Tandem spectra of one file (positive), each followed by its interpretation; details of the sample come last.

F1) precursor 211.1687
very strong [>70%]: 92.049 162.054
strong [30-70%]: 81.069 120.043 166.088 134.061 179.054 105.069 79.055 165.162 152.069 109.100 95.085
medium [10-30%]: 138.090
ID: Tentative composition C13H23O2+. Possibly formed in the source. Much of the strong signal is not assigned to this ion. Elutes at 1.5 min.

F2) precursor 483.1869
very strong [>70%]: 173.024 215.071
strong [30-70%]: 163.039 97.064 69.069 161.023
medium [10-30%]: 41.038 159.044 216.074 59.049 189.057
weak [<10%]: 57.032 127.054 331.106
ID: Fragments with one fitting formula: 127.054 C10H7+, 69.069 C5H9+, 59.049 C3H7O+, 57.032 C3H5O+, 41.038 C3H5+. Elutes at 1.6 min.

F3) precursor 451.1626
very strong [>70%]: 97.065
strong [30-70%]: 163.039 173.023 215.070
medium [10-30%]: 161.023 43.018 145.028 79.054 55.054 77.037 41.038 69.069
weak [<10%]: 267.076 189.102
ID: Tentative composition C22H27O10+. A better scan would help confirm this. Elutes at 1.6 min.
Peak assignments: 41.038 = C3H5+; 43.018 = C2H3O+; 55.054 = C4H7+; 69.069 = C5H9+; 77.037 = C6H5+; 79.054 = C6H7+; 97.065 = C6H9O+; 145.028 = C9H5O2+; 161.023 = C9H5O3+; 163.039 = C9H7O3+; 215.070 = C13H11O3+

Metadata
Source: Thapsia garganica
Preparation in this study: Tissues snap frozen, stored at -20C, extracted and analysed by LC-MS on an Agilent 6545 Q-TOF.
Project: Thapsia Chemical Defense
Repository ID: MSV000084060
